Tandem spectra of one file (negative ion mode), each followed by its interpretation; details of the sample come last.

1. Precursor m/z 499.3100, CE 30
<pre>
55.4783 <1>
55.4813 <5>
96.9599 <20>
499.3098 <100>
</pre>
C27H47O6S-; most likely C27H48O6S as [M-H]-. No structure assigned. A better scan would help confirm this. Retention 13.2 min.
Candidates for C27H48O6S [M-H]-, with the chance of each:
CC(C)CCCC(C)C1CCC2C3CC(O)C4(O)CC(OS(=O)(=O)O)CCC4(C)C3CCC12C, p=26%
CC(C)C(CCC(C)C1CCC2C3C(O)CC4CC(O)CCC4(C)C3CCC12C)OS(=O)(=O)O, p=7%
CCC1C(O)C2C3CCC(C(C)CCC(C)OS(=O)(=O)O)C3(C)CCC2C2(C)CCC(O)CC12, p=4%
CC(CCC(O)(OS(=O)(=O)O)C(C)C)C1CCC2C3C(O)CC4CCCCC4(C)C3CCC12C, p=3%
CC(C)C(CCC(C)C1CCC2C3CCC4C(O)CC(O)CC4(C)C3CCC12C)OS(=O)(=O)O, p=3%
not listed, p=57%
Assigned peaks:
96.9599 HO4S-
499.3098 precursor

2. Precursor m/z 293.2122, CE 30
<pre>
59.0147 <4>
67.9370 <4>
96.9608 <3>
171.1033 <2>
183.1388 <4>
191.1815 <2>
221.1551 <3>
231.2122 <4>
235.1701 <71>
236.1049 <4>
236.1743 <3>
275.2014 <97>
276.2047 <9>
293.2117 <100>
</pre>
A weak lead: FA 18:3;O, C18H30O3, [M-H]-. Retention 13.1 min.
Assigned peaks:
231.2122 C17H27- loss of CH2O3
235.1701 C15H23O2- loss of C3H6O
275.2014 C18H27O2- loss of H2O
293.2117 precursor

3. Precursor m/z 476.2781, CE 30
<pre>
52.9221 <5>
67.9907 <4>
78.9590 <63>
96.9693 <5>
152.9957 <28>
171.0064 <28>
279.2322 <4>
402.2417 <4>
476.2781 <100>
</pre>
Likely GP-NAE 18:2, CCCCCC=CCC=CCCCCCCCC(=O)NCCOP(=O)(O)OCC(O)CO or a close isomer (C23H44NO7P, [M-H]-). Likely class: Glycerophospholipids. Retention 13.2 min.
Candidates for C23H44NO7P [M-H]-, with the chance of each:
GP-NAE 18:2, CCCCCC=CCC=CCCCCCCCC(=O)NCCOP(=O)(O)OCC(O)CO, p=77%
not listed, p=23%
Assigned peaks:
78.9590 O3P-
96.9693 H2O4P-
152.9957 C3H6O5P-
171.0064 C3H8O6P-
279.2322 C18H31O2-
402.2417 C20H37NO5P- loss of C3H6O2
476.2781 precursor

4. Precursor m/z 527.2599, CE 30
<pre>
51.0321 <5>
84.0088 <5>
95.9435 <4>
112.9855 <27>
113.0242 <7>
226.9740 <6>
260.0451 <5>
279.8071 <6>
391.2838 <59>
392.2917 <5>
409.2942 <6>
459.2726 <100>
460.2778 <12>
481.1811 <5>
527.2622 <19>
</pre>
Not annotated. Retention 13.1 min.

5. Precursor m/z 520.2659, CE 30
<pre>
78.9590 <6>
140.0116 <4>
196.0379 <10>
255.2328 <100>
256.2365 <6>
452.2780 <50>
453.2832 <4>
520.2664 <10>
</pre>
Probably LPE 16:0, C21H44NO7P, as [M-H+HCOONa]-. This ion alone may not settle the call. Retention 13.3 min.
Assigned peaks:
78.9590 O3P-
255.2328 C16H31O2-
452.2780 C21H43NO7P- loss of CHNaO2
520.2664 precursor

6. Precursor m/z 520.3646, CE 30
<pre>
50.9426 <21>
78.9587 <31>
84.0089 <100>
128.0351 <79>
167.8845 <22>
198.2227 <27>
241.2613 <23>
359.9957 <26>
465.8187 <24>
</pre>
Unassigned. Retention 13.0 min.

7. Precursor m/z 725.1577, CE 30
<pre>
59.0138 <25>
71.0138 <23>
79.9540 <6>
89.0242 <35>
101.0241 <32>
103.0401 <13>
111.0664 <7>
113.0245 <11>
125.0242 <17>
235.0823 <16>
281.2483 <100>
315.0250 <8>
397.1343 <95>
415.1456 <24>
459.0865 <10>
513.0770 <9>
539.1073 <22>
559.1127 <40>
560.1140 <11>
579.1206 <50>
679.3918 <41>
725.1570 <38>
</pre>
Unknown. Retention 13.3 min.

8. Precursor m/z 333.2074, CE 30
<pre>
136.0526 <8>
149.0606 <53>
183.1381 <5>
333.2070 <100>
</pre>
Tentatively 7'-Carboxy-gamma-chromanol, Cc1c(O)cc2c(c1C)OC(C)(CCCC(C)CCC(=O)O)CC2 (C20H30O4, [M-H]-). Likely class: Benzopyrans. Retention 13.0 min.
Candidates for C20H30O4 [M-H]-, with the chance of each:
7'-Carboxy-gamma-chromanol, Cc1c(O)cc2c(c1C)OC(C)(CCCC(C)CCC(=O)O)CC2, p=56%
not listed, p=44%
Assigned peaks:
136.0526 C8H8O2-•
149.0606 C9H9O2-
183.1381 C11H19O2-
333.2070 precursor

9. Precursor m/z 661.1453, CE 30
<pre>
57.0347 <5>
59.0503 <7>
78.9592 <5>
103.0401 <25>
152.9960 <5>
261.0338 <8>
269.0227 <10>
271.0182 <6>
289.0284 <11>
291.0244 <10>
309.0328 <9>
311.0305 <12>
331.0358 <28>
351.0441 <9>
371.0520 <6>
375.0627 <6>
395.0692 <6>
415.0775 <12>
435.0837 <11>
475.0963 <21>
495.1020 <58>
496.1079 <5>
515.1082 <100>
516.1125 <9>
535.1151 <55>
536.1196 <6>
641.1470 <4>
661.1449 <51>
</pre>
No annotation. Retention 13.3 min.

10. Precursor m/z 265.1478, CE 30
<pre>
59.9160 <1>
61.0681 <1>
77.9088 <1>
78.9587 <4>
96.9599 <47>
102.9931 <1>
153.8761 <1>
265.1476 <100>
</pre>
C12H25O4S-; most likely C12H26O4S as [M-H]-. No structure assigned. Likely class: Organic sulfuric acids and derivatives. Retention 13.1 min.
Candidates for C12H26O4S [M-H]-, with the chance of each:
Dodecyl sulfate, CCCCCCCCCCCCOS(=O)(=O)O, p=30%
not listed, p=70%
Assigned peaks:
96.9599 HO4S-
265.1476 precursor

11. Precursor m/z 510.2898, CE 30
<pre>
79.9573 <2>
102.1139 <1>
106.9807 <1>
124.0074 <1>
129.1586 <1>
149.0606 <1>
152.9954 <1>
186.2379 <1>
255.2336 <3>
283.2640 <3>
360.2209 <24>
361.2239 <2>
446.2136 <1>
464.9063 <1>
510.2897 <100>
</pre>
Candidate ion formulas, none certain: C27H44NO6S- (score 0.47, explains 61%). Retention 13.3 min.

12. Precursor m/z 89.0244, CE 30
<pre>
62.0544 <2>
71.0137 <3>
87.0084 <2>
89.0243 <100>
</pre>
C3H5O3-; most likely C3H6O3 as [M-H]-. No structure assigned. Retention 13.1 min.

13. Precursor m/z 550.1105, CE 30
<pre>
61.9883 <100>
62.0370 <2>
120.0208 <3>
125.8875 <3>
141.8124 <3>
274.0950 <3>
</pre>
Candidate ion formulas, none certain: C26H20N3O11- (score 0.40, explains 73%). Retention 13.1 min.

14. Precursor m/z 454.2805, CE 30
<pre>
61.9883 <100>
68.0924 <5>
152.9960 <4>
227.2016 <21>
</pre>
Ion formula probably C24H40NO7-. A better scan would help confirm this. Retention 13.0 min.
Assigned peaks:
227.2016 C14H27O2-

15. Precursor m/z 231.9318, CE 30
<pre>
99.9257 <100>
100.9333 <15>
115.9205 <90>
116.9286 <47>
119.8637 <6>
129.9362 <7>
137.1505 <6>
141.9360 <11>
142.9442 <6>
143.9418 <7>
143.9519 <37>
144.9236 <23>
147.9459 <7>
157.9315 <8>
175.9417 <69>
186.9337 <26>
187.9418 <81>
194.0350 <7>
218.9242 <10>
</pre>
Likely inorganic or metal-containing ion. Retention 13.2 min.

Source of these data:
Acquired on: Thermo Scientific Q Exactive Plus
MassIVE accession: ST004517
